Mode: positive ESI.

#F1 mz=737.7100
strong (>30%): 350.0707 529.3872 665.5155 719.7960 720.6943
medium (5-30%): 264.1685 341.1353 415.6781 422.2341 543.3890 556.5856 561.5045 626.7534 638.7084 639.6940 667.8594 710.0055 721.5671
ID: Tentative composition C46H93N2O4+. This ion alone may not settle the call. It comes off at 71.3 min.

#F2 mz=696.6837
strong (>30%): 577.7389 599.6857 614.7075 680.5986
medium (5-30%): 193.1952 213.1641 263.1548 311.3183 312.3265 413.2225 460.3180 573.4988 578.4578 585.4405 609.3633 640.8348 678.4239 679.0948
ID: The ion is C44H90NO4+. A better scan would help confirm this. It comes off at 71.1 min.

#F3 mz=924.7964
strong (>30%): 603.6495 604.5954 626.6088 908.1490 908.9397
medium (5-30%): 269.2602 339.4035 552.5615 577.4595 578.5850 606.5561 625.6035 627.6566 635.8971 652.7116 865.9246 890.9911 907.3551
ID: Tentative composition C59H106NO6+. It comes off at 70.7 min.

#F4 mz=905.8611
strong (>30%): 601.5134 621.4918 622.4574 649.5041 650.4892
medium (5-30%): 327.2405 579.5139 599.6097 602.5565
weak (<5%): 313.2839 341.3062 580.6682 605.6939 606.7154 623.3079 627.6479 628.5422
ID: Tentative composition C57H113N2O5+. This ion alone may not settle the call. It comes off at 71.4 min.

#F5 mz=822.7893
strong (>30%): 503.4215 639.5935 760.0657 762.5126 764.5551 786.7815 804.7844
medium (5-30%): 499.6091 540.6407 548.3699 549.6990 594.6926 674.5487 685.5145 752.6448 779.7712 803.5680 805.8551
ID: Tentative composition C52H104NO5+. A better scan would help confirm this. It comes off at 71.1 min.

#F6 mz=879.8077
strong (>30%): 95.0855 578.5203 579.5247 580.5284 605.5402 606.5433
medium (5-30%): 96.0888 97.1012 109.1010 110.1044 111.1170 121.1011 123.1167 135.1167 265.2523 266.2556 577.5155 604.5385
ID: Tentative composition C54H107N2O6+. A better scan would help confirm this. It comes off at 71.5 min.
Assigned peaks: 95.0855 C7H11+; 97.1012 C7H13+; 109.1010 C8H13+; 111.1170 C8H15+; 121.1011 C9H13+; 123.1167 C9H15+; 135.1167 C10H15+; 265.2523 C18H33O+; 577.5155 C32H69N2O6+; 580.5284 C36H70NO4+; 606.5433 C38H72NO4+

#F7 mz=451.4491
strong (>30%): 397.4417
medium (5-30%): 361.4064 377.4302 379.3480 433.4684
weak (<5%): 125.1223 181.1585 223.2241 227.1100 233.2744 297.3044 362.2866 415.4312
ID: Tentative composition C30H59O2+. It comes off at 71.4 min.

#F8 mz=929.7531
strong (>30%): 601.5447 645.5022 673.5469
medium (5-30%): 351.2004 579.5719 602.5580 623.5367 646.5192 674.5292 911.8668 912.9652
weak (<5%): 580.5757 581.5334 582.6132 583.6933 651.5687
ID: The ion is C59H102NaO6+. A better scan would help confirm this. It comes off at 71.1 min.

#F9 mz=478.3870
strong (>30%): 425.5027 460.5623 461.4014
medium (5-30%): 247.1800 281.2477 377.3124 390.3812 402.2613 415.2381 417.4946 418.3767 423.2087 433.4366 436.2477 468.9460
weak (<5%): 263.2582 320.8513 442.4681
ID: Tentative composition C29H52NO4+. It comes off at 71.2 min.

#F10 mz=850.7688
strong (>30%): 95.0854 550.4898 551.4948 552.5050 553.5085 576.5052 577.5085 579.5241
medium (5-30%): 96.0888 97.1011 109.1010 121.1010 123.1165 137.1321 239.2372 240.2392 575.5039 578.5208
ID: Fragments with one fitting formula: 137.1321 C10H17+, 123.1165 C9H15+, 121.1010 C9H13+, 109.1010 C8H13+, 97.1011 C7H13+, 95.0854 C7H11+. It comes off at 70.8 min.

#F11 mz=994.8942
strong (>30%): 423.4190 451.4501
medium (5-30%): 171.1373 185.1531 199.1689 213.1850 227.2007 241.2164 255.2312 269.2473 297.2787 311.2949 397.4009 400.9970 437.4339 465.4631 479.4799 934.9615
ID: Unassigned. It comes off at 71.1 min.

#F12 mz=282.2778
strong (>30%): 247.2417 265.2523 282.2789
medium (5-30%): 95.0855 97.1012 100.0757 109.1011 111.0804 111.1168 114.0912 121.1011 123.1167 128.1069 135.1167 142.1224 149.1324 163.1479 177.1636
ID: A weak lead: FA 18:1 amide, C18H35NO, [M+H]+. It comes off at 71.6 min.
Assigned peaks: 95.0855 C7H11+; 97.1012 C7H13+; 100.0757 C5H10NO+; 109.1011 C8H13+; 111.0804 C7H11O+; 111.1168 C8H15+; 114.0912 C6H12NO+; 121.1011 C9H13+; 123.1167 C9H15+; 128.1069 C7H14NO+; 135.1167 C10H15+; 142.1224 C8H16NO+; 149.1324 C11H17+; 247.2417 C18H31+ (H2O + NH3 lost); 265.2523 C18H33O+ (NH3 lost); 282.2789 C18H36NO+ (precursor)

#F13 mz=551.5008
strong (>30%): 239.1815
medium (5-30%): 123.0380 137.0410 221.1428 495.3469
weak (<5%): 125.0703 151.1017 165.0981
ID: The ion is C35H67O4+. A better scan would help confirm this. It comes off at 71.4 min.

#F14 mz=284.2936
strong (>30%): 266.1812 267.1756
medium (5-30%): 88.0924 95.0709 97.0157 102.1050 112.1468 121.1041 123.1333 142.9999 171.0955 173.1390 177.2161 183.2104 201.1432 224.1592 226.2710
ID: The ion is C18H38NO+. It comes off at 71.5 min.

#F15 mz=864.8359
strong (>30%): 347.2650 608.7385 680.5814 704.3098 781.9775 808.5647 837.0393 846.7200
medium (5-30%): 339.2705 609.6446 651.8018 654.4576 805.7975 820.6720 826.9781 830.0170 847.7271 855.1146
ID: Tentative composition C55H110NO5+. A better scan would help confirm this. It comes off at 71.3 min.

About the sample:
Source: Mus musculus
Instrument: LTQ Orbitrap Velos
Extract: MPLEx chloroform/methanol, lipid phase
Material: brain cortex
Method: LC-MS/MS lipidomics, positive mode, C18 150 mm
Strain: C57BL/6J
Time: 1 days
Treatment: wild-type West Nile virus
Study: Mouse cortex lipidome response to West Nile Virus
Keywords: omics, lipidomics, WNV
Accession: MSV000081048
